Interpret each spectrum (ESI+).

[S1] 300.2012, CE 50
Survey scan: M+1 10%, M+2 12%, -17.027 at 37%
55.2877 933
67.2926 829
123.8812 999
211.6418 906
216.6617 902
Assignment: Tentative composition C12H30NO7+. This ion alone may not settle the call. Some main peaks are unassigned, so the spectrum may be mixed. Elutes at 6.8 min.

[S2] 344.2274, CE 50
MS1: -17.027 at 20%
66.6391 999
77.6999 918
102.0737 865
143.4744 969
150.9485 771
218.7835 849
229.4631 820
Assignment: Tentative composition C14H34NO8+. This scan alone may not settle the call. Some main peaks are unassigned, so the spectrum may be mixed. Elutes at 6.8 min.

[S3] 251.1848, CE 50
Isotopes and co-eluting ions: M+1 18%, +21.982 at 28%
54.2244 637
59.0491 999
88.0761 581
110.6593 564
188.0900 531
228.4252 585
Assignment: Tentative composition C12H27O5+. This scan alone may not settle the call. Some main peaks are unassigned, so the spectrum may be mixed. Elutes at 6.8 min.

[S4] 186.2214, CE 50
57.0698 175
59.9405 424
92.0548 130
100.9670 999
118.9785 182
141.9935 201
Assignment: Tentative composition C12H28N+. Some main peaks are unassigned, so the spectrum may be mixed. The spectrum may be mixed. Elutes at 6.8 min.

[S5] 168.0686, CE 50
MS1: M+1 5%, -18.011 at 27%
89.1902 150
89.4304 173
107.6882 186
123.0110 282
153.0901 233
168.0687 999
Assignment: Tentative composition C5H14NO3S+. This scan alone may not settle the call. Elutes at 6.8 min.

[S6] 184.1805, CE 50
44.9018 755
72.0807 999 C4H10N+
Assignment: Ion C10H22N3+, likely [M+H]+ of C10H21N3; structure open. This scan alone may not settle the call. Confidence 0.76. The spectrum may be mixed. Elutes at 6.8 min.

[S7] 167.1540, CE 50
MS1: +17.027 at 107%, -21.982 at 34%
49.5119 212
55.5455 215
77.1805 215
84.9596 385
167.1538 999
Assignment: Tentative composition C10H19N2+. This ion alone may not settle the call. Some main peaks are unassigned, so the spectrum may be mixed. Elutes at 6.8 min.

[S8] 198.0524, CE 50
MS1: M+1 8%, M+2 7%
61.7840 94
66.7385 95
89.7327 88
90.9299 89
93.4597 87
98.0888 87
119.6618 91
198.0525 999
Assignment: The ion is C7H13KNO3+. This ion alone may not settle the call. Elutes at 6.9 min.

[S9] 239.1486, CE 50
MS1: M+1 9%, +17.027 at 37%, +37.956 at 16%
89.0596 999 C4H9O2+
104.2942 206
131.0906 232
173.9565 215
Assignment: Ion C10H23O6+, likely [M+H]+ of C10H22O6; structure open. Confidence 0.75. Elutes at 6.9 min.
Possible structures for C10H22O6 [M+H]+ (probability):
- 48% pentaethylene glycol, OCCOCCOCCOCCOCCO
- 52% something else

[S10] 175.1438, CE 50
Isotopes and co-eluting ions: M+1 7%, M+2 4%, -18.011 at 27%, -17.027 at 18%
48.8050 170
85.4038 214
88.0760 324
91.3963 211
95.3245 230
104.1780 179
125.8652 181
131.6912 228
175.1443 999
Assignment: The ion is C8H19N2O2+. This scan alone may not settle the call. Some main peaks are unassigned, so the spectrum may be mixed. Elutes at 6.9 min.

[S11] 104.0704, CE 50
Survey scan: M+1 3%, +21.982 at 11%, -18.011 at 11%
54.9248 49
58.0651 999 C3H8N+
60.0808 87 C3H10N+
62.0613 52
104.0708 203 precursor
Assignment: Ion C4H10NO2+, likely [M+H]+ of C4H9NO2; structure open. Confidence 0.76. Elutes at 6.9 min.
Possible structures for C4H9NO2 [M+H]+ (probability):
- 30% Dimethylglycine, CN(C)CC(=O)O
- 4% N-Ethylglycine, CCNCC(=O)O
- 3% 2-aminobutyric acid, CCC(N)C(=O)O
- 63% something else

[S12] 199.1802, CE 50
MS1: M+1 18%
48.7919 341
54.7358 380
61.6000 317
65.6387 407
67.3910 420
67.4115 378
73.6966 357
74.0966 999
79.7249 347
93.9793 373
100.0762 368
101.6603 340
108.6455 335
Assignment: Ion C11H23N2O+, likely [M+H]+ of C11H22N2O; structure open. Some main peaks are unassigned, so the spectrum may be mixed. Elutes at 6.9 min.

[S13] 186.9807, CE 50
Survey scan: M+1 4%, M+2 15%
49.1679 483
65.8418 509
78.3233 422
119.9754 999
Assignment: Likely inorganic or metal-containing ion. This scan alone may not settle the call. Confidence 0.78. Elutes at 6.9 min.

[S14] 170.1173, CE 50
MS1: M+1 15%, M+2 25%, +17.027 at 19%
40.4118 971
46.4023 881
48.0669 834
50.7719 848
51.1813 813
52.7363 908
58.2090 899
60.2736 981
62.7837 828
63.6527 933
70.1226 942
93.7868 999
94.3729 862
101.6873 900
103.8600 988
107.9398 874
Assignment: The ion is C9H16NO2+. Some main peaks are unassigned, so the spectrum may be mixed. Elutes at 6.9 min.

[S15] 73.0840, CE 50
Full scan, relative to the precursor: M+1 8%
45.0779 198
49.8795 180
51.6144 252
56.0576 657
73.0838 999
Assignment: The ion is C4H10N+. The selected precursor is its M+1 isotope peak. Elutes at 6.9 min.

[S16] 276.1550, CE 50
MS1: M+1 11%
60.0807 999 C3H10N+
82.0293 136 C4H4NO+
110.0234 135 C5H4NO2+
128.0338 132 C5H6NO3+
141.0659 204 C6H9N2O2+
185.0550 171
244.1302 204
Assignment: Tentative composition C11H22N3O5+. This scan alone may not settle the call. Confidence 0.81. Elutes at 6.9 min.

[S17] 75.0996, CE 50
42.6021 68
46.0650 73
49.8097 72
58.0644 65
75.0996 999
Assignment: The ion is C4H12N+. The selected precursor is its M+1 isotope peak. Elutes at 6.9 min.

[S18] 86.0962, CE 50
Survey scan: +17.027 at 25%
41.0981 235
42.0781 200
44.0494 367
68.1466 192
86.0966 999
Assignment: The ion is C5H12N+. This scan alone may not settle the call. Elutes at 6.9 min.

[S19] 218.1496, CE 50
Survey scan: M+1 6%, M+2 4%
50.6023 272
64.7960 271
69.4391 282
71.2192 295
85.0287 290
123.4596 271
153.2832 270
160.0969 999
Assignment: Tentative composition C9H20N3O3+. This scan alone may not settle the call. Some main peaks are unassigned, so the spectrum may be mixed. Elutes at 6.9 min.

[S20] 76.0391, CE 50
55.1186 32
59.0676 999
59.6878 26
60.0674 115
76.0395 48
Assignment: Tentative composition C2H6NO2+. This scan alone may not settle the call. The spectrum may be mixed. Elutes at 6.9 min.

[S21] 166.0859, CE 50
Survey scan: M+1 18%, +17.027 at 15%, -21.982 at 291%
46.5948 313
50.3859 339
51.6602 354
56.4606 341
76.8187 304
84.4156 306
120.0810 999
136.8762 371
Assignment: The ion is C9H12NO2+. This scan alone may not settle the call. Some main peaks are unassigned, so the spectrum may be mixed. Elutes at 6.9 min.

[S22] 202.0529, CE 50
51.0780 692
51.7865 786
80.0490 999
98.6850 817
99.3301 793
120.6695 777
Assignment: The ion is C8H12NO3S+. This scan alone may not settle the call. Some main peaks are unassigned, so the spectrum may be mixed. The spectrum may be mixed. Elutes at 6.9 min.

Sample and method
Organism or sample type: Homo sapiens (uninfected)
Instrument: Thermo Orbitrap Exploris 240
Time: 8 h
Treatment: vehicle (DMSO)
Material: red blood cells
Health: uninfected
Run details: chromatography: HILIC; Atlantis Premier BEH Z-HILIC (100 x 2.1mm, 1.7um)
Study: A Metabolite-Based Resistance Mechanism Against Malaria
